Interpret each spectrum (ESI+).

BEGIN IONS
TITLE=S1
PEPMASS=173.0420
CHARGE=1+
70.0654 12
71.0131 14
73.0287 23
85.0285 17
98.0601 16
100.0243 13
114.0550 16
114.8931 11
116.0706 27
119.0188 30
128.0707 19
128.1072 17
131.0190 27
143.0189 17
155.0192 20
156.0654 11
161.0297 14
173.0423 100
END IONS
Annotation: Fragments with one fitting formula: 73.0287 C3H5O2+. Retention time: 15 s.

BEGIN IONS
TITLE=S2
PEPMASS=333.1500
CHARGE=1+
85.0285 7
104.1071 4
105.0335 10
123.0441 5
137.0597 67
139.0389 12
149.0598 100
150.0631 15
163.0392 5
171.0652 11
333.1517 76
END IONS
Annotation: Fragments with one fitting formula: 85.0285 C4H5O2+. Ranked ion formulas (unconfirmed): C10H25N2O10+ (100% of fragment height). Retention time: 33 s.

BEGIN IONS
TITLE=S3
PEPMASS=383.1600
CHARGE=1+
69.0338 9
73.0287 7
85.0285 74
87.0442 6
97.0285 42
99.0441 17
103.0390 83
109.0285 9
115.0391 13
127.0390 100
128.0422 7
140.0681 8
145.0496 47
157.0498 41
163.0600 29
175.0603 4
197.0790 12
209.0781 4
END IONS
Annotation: Fragments with one fitting formula: 115.0391 C5H7O3+, 103.0390 C4H7O3+, 87.0442 C4H7O2+, 85.0285 C4H5O2+, 73.0287 C3H5O2+, 69.0338 C4H5O+. Retention time: 44 s.

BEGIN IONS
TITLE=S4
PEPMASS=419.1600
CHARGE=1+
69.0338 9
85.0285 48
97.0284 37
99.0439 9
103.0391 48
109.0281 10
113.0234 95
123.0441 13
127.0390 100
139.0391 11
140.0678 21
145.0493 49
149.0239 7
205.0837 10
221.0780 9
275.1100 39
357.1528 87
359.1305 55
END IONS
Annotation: Fragments with one fitting formula: 113.0234 C5H5O3+, 103.0391 C4H7O3+, 85.0285 C4H5O2+, 69.0338 C4H5O+. Retention time: 76 s.

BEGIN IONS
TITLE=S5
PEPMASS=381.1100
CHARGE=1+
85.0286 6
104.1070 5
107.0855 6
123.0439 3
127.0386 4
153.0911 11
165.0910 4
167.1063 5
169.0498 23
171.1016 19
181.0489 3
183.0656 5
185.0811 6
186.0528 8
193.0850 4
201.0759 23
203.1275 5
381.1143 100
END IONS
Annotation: Fragments with one fitting formula: 107.0855 C8H11+, 104.1070 C5H14NO+, 85.0286 C4H5O2+. Ranked ion formulas (unconfirmed): C17H21N2O6S+ (100% of fragment height). Retention time: 94 s.

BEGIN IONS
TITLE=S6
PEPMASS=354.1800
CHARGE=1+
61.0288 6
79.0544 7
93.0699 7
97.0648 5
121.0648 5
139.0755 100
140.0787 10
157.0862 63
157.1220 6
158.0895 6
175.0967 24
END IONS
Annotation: Fragments with one fitting formula: 93.0699 C7H9+, 79.0544 C6H7+, 61.0288 C2H5O2+. Retention time: 28 s.

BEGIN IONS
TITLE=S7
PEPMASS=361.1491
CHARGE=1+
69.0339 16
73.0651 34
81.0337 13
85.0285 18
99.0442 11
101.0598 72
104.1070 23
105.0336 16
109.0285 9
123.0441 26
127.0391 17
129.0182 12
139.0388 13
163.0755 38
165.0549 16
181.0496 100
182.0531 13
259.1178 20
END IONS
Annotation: Tentative composition C16H25O9+. Estimated probability 0.58. Retention time: 84 s.
Peak assignments: 69.0339: C4H5O+; 73.0651: C4H9O+; 81.0337: C5H5O+; 85.0285: C4H5O2+; 99.0442: C5H7O2+; 101.0598: C5H9O2+; 105.0336: C7H5O+; 109.0285: C6H5O2+; 123.0441: C7H7O2+; 127.0391: C6H7O3+; 129.0182: C5H5O4+; 139.0388: C7H7O3+; 163.0755: C10H11O2+; 165.0549: C9H9O3+; 181.0496: C9H9O4+; 259.1178: C12H19O6+

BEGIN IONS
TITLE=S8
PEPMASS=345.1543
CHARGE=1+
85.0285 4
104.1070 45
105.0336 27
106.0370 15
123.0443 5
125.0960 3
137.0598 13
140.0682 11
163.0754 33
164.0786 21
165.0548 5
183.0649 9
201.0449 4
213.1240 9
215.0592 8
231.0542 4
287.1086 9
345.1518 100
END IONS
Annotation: Fragments with one fitting formula: 104.1070 C5H14NO+, 85.0285 C4H5O2+. Retention time: 43 s.

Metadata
Organism or sample type: Homo sapiens
Acquired on: Q Exactive
Time: day 7
Material: oral cavity swab
Method: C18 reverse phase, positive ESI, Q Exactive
Extract: ethanol-water (9:1)
